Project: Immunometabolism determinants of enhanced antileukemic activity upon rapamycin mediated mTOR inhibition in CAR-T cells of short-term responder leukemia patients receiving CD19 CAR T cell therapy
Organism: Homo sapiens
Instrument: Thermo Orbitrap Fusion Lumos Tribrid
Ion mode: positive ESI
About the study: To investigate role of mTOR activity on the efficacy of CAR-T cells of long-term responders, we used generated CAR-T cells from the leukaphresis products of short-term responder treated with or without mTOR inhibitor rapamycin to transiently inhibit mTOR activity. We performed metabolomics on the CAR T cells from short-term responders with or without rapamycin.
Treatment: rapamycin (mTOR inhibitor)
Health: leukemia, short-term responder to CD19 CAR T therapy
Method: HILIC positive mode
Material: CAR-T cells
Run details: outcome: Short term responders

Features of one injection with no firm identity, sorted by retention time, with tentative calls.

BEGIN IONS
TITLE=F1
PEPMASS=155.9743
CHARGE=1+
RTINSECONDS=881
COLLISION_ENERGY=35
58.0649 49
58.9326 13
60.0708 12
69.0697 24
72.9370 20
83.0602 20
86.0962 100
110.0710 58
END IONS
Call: No confident match or formula.

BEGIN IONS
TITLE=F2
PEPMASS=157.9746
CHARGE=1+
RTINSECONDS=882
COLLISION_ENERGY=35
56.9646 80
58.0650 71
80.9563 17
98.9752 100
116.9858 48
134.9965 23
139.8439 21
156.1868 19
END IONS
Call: Reads as inorganic or metal-containing ion. The spectrum may be mixed.

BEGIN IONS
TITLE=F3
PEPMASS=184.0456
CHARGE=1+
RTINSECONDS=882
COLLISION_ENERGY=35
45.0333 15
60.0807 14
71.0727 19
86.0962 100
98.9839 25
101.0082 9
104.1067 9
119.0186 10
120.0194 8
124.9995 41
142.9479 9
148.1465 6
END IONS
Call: No confident match or formula.

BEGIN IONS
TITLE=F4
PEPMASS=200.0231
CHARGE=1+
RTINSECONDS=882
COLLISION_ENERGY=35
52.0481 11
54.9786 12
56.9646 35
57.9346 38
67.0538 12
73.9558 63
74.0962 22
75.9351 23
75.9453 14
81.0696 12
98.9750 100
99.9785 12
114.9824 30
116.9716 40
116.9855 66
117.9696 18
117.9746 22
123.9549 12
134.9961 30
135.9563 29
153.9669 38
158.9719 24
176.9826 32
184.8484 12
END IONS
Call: Reads as inorganic or metal-containing ion.

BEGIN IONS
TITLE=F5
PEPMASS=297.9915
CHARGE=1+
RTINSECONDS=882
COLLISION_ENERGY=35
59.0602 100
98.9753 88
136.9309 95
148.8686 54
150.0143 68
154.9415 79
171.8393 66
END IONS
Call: Reads as inorganic or metal-containing ion.

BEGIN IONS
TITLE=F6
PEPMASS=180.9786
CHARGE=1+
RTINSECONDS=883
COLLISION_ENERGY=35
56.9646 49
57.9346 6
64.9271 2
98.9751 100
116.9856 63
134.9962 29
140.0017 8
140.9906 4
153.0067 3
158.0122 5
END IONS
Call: Reads as calcium adduct ion (CaC4H3N3O3+). The spectrum may be mixed.

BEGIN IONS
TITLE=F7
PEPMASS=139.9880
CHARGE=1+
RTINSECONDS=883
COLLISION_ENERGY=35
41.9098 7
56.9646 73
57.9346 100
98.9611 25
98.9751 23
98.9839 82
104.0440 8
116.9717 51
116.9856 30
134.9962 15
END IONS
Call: Reads as inorganic or metal-containing ion. The spectrum may be mixed.

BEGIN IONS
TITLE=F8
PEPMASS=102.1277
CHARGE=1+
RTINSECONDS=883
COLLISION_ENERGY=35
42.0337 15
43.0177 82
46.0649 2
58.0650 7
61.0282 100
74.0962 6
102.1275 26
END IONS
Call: Ion formula C6H16N+; adduct and structure open. Much of the strong signal is not assigned to this ion.

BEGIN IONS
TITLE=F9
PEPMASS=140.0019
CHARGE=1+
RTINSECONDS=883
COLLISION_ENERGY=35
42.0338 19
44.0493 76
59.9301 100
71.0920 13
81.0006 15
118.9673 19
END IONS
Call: Reads as inorganic or metal-containing ion.

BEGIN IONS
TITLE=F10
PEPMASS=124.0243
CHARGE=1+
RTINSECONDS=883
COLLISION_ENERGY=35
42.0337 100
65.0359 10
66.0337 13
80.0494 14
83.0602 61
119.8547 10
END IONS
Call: No confident match or formula.

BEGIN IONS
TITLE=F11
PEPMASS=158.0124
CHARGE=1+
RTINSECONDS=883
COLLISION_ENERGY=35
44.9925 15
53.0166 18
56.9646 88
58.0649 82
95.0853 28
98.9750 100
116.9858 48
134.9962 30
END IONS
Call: Reads as inorganic or metal-containing ion.

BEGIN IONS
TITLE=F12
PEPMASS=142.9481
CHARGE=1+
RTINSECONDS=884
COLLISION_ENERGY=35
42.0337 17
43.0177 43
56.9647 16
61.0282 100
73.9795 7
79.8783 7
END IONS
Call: No confident match or formula.

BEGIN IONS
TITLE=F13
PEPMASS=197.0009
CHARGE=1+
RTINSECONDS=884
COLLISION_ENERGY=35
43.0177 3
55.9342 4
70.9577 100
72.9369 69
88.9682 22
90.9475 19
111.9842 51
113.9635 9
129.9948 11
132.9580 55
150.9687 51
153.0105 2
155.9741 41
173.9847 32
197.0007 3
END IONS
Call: Reads as inorganic or metal-containing ion.

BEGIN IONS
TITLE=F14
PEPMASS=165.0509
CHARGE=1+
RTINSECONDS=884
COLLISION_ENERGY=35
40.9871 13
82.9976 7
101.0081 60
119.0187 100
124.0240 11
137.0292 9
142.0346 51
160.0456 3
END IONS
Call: Reads as magnesium adduct ion (MgC6H9N2O2+).

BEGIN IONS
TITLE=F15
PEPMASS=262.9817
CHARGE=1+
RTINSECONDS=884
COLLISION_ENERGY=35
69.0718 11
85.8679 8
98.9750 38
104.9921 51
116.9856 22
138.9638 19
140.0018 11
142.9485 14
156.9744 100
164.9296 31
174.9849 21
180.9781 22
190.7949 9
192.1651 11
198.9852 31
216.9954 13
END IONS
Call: Reads as inorganic or metal-containing ion.
